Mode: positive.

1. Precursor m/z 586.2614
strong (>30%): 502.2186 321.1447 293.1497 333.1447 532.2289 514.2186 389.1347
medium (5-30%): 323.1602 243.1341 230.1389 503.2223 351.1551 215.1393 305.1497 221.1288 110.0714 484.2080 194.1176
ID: Losses from the precursor: 3 H2O to 532.2289. Small ions: 110.0714 C5H8N3+. Retention time: 118 s.

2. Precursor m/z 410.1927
strong (>30%): 201.1235 [C9H17N2O3+] 297.1084 [C13H17N2O6+] 182.0814 [C9H12NO3+] 229.1186 [C10H17N2O4+]
medium (5-30%): 136.0759 [C8H10NO+] 183.1130 [C9H15N2O2+] 165.0548 [C9H9O3+] 251.1029 [C12H15N2O4+] 213.1236 [C10H17N2O3+] 279.0978 [C13H15N2O5+] 202.1270 129.1023 116.0707 [C5H10NO2+]
weak (<5%): 120.0810 156.0770 [C6H10N3O2+] 110.0714 [C5H8N3+] 298.1125 166.0865
ID: [M+H]+ of C19H27N3O7; a weak lead is Ile-Asp-Tyr, CCC(C)C(N)C(=O)NC(CC(=O)O)C(=O)NC(Cc1ccc(O)cc1)C(=O)O or something close to it. Retention time: 115 s.

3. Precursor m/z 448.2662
strong (>30%): 448.2657 [C20H38N3O8+ (precursor)] 147.1129 [C6H15N2O2+] 189.0759 [C8H13O5+]
medium (5-30%): 256.1546 [C13H22NO4+] 129.1023 130.0863 [C6H12NO2+] 116.0707 [C5H10NO2+] 430.2552 [C20H36N3O7+ (loss of H2O)] 201.1235 [C9H17N2O3+] 229.1187 [C10H17N2O4+] 274.1656 [C13H24NO5+] 249.1235 356.2182 [C17H30N3O5+ (loss of C3H8O3)] 302.1607 [C14H24NO6+] 120.0809 182.1176 [C10H16NO2+] 243.1340 [C11H19N2O4+] 221.1290 [C12H17N2O2+]
ID: Best ion formula, uncertain: C20H38N3O8+. Retention time: 117 s.

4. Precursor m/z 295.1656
strong (>30%): 232.0970 [C13H14NO3+ (loss of C2H9NO)] 136.0758 [C8H10NO+] 182.0813 [C9H12NO3+] 165.0548 [C9H9O3+]
medium (5-30%): 144.0657 [C6H10NO3+] 278.1025 115.0390 [C5H7O3+] 120.0809 260.0919 295.1651 [C15H23N2O4+ (precursor)] 250.1077 [C13H16NO4+ (loss of C2H7N)] 107.0491 [C7H7O+] 214.0865 [C13H12NO2+ (loss of C2H11NO2)] 166.0864 [C9H12NO2+] 119.0492 [C8H7O+] 249.1600 [C14H21N2O2+ (loss of CH2O2)] 231.1129 [C13H15N2O2+ (loss of C2H8O2)] 147.0441 [C9H7O2+]
ID: [M+H]+ of C15H22N2O4; a weak lead is H-Tyr-Leu-OH, CC(C)CC(NC(=O)C(N)Cc1ccc(O)cc1)C(=O)O or something close to it. Retention time: 113 s.

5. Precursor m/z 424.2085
strong (>30%): 215.1393 [C10H19N2O3+] 243.1342 [C11H19N2O4+] 293.1134 [C14H17N2O5+]
medium (5-30%): 389.1710 [C20H25N2O6+ (loss of H2O + NH3)] 182.0814 [C9H12NO3+] 305.1498 [C16H21N2O4+] 247.1079 [C13H15N2O3+] 341.1499 [C19H21N2O4+ (loss of CH9NO3)] 136.0758 [C8H10NO+] 263.1391 [C14H19N2O3+] 216.1429
weak (<5%): 102.0551 [C4H8NO2+] 197.1286 [C10H17N2O2+] 112.0758 [C6H10NO+] 165.0547 311.1241
ID: [M+H]+ of C20H29N3O7; a weak lead is Ile-Tyr-Glu, CCC(C)C(N)C(=O)NC(Cc1ccc(O)cc1)C(=O)NC(CCC(=O)O)C(=O)O or something close to it. Retention time: 117 s.

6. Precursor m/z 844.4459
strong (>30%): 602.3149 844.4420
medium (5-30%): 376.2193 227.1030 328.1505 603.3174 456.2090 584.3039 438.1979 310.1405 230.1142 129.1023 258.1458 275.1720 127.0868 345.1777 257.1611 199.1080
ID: Small ions: 127.0868 C6H11N2O+. Retention time: 115 s.

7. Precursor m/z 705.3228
strong (>30%): 189.0872 [C7H13N2O4+] 318.1452 [C16H20N3O4+] 489.2462 188.1031 [C7H14N3O3+] 517.2410 506.2247 [C23H32N5O8+] 171.0766 [C7H11N2O3+]
medium (5-30%): 446.2039 [C21H28N5O6+] 389.1823 [C19H25N4O5+] 290.1500 [C15H20N3O3+] 120.0809 336.1558 [C16H22N3O5+] 490.2488 361.1882 415.1984 [C21H27N4O5+] 370.1729 [C15H24N5O6+] 499.2310 [C24H31N6O6+] 518.2448
ID: Best ion formula, uncertain: C31H45N8O11+. This scan alone may not settle the call. Retention time: 116 s.

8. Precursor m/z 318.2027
strong (>30%): 159.1129 [C7H15N2O2+]
medium (5-30%): 187.1077 [C8H15N2O3+] 173.1285 [C8H17N2O2+]
weak (<5%): 132.1019 [C6H14NO2+] 160.1160 114.0914
ID: Likely formula C14H27N3O5 ([M+H]+, ion C14H28N3O5+). Retention time: 112 s.
Chance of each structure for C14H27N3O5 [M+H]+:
Ser-Val-Leu, CC(C)CC(NC(=O)C(NC(=O)C(N)CO)C(C)C)C(=O)O 0.25
Ser-Val-Ile, CCC(C)C(NC(=O)C(NC(=O)C(N)CO)C(C)C)C(=O)O 0.12
none of these 0.63

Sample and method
Organism: Actinobacteria bacterium OK074
Instrument: Q Exactive
Extract: methanol-water (1:1)
Method: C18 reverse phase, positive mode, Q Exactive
Medium: R2A
Material: culture supernatant
Strain: Actinobacteria bacterium OK074
Title: Populus trees 153 microbial isolates
